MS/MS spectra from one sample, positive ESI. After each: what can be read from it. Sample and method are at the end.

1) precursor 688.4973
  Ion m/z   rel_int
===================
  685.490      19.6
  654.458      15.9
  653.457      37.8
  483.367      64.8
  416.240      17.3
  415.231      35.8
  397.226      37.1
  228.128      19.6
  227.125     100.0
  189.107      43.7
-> Ion formula C37H70NO10+; adduct and structure open. A better scan would help confirm this. Retention 572 s.

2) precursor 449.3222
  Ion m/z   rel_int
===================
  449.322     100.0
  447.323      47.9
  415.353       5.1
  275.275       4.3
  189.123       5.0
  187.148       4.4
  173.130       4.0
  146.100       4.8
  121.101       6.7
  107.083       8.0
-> Ion formula probably C25H46NaO5+. This ion alone may not settle the call. Retention 574 s.

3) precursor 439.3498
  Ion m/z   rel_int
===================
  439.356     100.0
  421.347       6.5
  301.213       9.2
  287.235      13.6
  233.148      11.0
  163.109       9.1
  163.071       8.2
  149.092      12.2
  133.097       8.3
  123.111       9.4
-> By mass alone: 133.097 C5H13N2O2+. Formula: undetermined. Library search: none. Retention 574 s.

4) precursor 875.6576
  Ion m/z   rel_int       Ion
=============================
  873.568       4.6
  451.336       9.5
  450.325       9.6
  449.321      58.4
  441.367       4.3 C28H50NaO2+
  440.358      22.7
  439.355     100.0
  437.318       4.9
  435.333       6.1
  309.273       5.1
-> Ion formula probably C50H92NaO10+. Retention 575 s.

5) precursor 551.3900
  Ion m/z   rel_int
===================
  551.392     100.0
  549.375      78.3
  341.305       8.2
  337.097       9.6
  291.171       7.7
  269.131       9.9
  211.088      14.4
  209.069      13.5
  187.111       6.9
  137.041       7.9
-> Ion formula probably C30H56NaO7+. This ion alone may not settle the call. Retention 576 s.

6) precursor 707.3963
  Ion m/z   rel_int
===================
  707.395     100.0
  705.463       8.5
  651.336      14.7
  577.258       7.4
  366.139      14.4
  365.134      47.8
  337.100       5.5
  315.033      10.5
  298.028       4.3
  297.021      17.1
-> Mass differences fit C4H8 to 651.336. Formula candidates: C31H64O15P+ 0.55; C36H60NaO12+ 0.11. The first would be C31H63O15P as [M+H]+. If C31H64O15P+: fragments: 651.336 C27H56O15P+, 577.258 C23H46O14P+, 365.134 C15H26O8P+, 297.021 C5H14O12P+. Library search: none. Retention 577 s.

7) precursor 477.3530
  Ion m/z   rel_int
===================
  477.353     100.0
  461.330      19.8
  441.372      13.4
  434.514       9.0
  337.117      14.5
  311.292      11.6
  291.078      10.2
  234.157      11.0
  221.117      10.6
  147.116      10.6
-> Ion formula probably C29H49O5+. A better scan would help confirm this. Retention 577 s.

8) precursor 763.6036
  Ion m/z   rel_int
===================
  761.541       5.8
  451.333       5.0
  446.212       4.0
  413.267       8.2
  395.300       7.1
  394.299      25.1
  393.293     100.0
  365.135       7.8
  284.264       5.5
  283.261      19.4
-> Ion formula probably C44H84NaO8+. Some main peaks are unassigned, so the spectrum may be mixed. Retention 581 s.

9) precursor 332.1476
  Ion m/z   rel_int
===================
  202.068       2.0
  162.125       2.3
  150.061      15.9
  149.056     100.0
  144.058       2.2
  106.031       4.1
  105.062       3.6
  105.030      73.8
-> Ion formula probably C18H22NO5+. A better scan would help confirm this. Some main peaks are unassigned, so the spectrum may be mixed. Retention 585 s.

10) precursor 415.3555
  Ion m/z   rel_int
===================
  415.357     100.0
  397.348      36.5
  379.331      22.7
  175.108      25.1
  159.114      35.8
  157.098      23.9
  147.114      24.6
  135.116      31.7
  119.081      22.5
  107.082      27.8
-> Ion formula C28H47O2+; adduct and structure open. Some main peaks are unassigned, so the spectrum may be mixed. Retention 588 s.

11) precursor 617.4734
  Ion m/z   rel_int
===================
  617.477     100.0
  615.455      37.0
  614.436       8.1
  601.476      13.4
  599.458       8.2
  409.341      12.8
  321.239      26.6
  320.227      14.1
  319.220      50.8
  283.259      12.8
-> Ion formula probably C38H65O6+. A better scan would help confirm this. Some main peaks are unassigned, so the spectrum may be mixed. Retention 588 s.

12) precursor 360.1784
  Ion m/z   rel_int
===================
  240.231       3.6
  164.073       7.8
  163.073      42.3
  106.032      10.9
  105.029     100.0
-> Ion formula probably C20H26NO5+. Some main peaks are unassigned, so the spectrum may be mixed. Retention 588 s.

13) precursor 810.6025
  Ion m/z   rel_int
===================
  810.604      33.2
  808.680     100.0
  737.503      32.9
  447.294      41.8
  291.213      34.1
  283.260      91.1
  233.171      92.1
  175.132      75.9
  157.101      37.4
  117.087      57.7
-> Ion formula probably C46H85NO8P+. A better scan would help confirm this. Retention 592 s.

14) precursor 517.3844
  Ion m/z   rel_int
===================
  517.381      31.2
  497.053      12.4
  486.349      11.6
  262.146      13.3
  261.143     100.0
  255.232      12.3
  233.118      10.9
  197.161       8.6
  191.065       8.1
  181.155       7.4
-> Ion formula C30H54NaO5+; adduct and structure open. A better scan would help confirm this. Some main peaks are unassigned, so the spectrum may be mixed. Retention 593 s.

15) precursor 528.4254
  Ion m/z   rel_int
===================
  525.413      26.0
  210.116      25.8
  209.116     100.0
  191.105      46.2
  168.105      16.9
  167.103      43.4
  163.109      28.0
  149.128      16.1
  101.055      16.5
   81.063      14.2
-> Ion formula probably C30H58NO6+. A better scan would help confirm this. Some main peaks are unassigned, so the spectrum may be mixed. Retention 594 s.

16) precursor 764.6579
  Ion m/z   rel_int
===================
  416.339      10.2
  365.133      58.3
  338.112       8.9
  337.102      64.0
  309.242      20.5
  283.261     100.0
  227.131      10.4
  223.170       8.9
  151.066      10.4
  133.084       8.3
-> Ion formula probably C43H90NO9+. A better scan would help confirm this. Retention 595 s.

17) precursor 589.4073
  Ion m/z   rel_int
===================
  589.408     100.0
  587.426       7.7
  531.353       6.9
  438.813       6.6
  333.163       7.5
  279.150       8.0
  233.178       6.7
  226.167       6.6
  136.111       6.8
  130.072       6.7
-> Ion formula probably C35H57O7+. A better scan would help confirm this. Retention 597 s.

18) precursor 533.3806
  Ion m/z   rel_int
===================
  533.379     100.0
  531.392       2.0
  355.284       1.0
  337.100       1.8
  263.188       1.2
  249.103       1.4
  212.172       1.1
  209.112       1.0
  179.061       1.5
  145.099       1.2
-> Ion formula probably C30H54NaO6+. This ion alone may not settle the call. Retention 597 s.

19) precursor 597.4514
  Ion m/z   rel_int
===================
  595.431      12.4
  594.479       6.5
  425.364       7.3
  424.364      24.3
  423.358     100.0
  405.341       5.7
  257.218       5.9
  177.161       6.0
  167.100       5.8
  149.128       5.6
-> Ion formula probably C38H61O5+. A better scan would help confirm this. Retention 600 s.

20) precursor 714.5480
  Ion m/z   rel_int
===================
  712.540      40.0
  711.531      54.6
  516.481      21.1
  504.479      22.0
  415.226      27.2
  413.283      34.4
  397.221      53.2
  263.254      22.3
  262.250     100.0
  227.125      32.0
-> Ion formula C40H76NO9+; adduct and structure open. A better scan would help confirm this. Some main peaks are unassigned, so the spectrum may be mixed. Retention 601 s.

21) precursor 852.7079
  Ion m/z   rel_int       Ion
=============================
  852.699      29.8 precursor
  536.396       9.1 C31H54NO6+
  534.390       7.8
  533.381       6.6 C32H53O6+
  437.334       7.3
  337.104       7.8
  284.261      22.8
  283.261     100.0 C18H35O2+
  221.136       7.0
  133.081       7.3
-> Ion formula probably C54H94NO6+. Retention 601 s.

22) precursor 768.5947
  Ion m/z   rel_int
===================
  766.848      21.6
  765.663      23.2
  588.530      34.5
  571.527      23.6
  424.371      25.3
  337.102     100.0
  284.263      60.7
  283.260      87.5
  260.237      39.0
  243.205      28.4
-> Ion formula probably C44H82NO9+. Retention 603 s.

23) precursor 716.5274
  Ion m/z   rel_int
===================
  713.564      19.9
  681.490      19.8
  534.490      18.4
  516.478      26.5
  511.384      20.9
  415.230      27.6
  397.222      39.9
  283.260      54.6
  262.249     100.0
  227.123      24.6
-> Ion formula probably C39H74NO10+. A better scan would help confirm this. Some main peaks are unassigned, so the spectrum may be mixed. Retention 604 s.

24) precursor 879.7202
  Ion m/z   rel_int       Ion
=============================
  879.722       4.5 precursor
  876.617       5.4
  875.601       5.9
  470.366      22.8
  469.361      58.1
  453.350       3.9
  452.356      31.5
  451.354     100.0
  310.284       5.8
  309.275      20.7 C18H38NaO2+
-> Ion formula probably C58H96NaO4+. Likely class: Steroids and steroid derivatives. Retention 604 s.

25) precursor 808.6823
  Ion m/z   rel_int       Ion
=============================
  808.684      16.7 precursor
  806.588       7.7
  805.632       6.2
  805.565       5.1
  365.128       5.2
  327.281       6.8
  284.261      21.0
  283.261     100.0 C18H35O2+
  207.101       6.4 C12H15O3+
  177.109       5.5
-> Tentatively CCCCCCCCCCCCCCCC(=O)OCCOCCOCCOCCOCCOCCOCCOCCOCCCCCCCCCCCCC or a related isomer (C45H90O10, [M+NH4]+). A better scan would help confirm this. Retention 605 s.
Possible structures for C45H90O10 [M+NH4]+ (probability): CCCCCCCCCCCCCCCC(=O)OCCOCCOCCOCCOCCOCCOCCOCCOCCCCCCCCCCCCC (0.68); something else (0.32)

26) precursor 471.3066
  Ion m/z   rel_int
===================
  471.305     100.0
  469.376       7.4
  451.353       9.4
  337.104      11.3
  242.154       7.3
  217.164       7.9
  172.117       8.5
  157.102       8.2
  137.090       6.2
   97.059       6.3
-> Ion formula C27H44NaO5+; adduct and structure open. This ion alone may not settle the call. Retention 606 s.

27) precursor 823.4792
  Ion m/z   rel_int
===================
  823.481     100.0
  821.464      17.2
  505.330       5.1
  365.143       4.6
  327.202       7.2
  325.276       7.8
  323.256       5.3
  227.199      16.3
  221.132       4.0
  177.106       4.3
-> Ion formula probably C42H72NaO14+. A better scan would help confirm this. Retention 606 s.

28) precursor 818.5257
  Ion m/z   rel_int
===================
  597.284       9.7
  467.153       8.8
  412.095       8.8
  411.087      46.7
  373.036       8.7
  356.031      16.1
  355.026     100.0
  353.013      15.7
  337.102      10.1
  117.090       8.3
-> Ion formula probably C42H76NO14+. This ion alone may not settle the call. Retention 607 s.

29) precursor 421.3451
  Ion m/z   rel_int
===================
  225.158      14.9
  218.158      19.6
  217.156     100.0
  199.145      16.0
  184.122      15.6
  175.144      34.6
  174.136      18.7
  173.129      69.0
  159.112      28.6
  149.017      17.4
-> Ion formula probably C30H45O+. A better scan would help confirm this. Some main peaks are unassigned, so the spectrum may be mixed. Retention 607 s.

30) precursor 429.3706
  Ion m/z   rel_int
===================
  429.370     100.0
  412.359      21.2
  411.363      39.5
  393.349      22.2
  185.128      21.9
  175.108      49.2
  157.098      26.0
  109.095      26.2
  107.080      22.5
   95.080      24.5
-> Ion formula C29H49O2+; adduct and structure open. A better scan would help confirm this. Some main peaks are unassigned, so the spectrum may be mixed. Retention 608 s.

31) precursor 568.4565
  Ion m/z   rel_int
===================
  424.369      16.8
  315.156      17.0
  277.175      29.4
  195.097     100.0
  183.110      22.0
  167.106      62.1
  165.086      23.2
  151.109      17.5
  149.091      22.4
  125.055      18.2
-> Ion formula probably C33H62NO6+. A better scan would help confirm this. Some main peaks are unassigned, so the spectrum may be mixed. Retention 609 s.

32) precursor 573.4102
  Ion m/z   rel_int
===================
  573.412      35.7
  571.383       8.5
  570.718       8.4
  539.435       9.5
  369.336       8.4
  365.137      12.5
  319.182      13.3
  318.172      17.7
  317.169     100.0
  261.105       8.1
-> Ion formula probably C33H58NaO6+. Retention 612 s.

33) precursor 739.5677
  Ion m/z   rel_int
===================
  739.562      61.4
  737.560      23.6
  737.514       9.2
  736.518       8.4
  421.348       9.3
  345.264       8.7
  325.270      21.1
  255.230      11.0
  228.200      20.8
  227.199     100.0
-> Formula: undetermined. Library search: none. Retention 612 s.

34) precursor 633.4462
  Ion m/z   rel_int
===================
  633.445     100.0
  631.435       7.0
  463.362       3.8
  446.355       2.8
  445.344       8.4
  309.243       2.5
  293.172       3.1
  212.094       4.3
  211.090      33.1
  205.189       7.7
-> Ion formula probably C39H62NaO5+. This ion alone may not settle the call. Retention 613 s.

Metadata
Sample origin: Homo sapiens
Instrument: maXis
Study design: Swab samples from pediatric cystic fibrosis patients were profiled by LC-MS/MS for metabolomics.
Clinical group: pediatric cystic fibrosis
Method: maXis LC-MS/MS
Data set: Pediatric CF samples
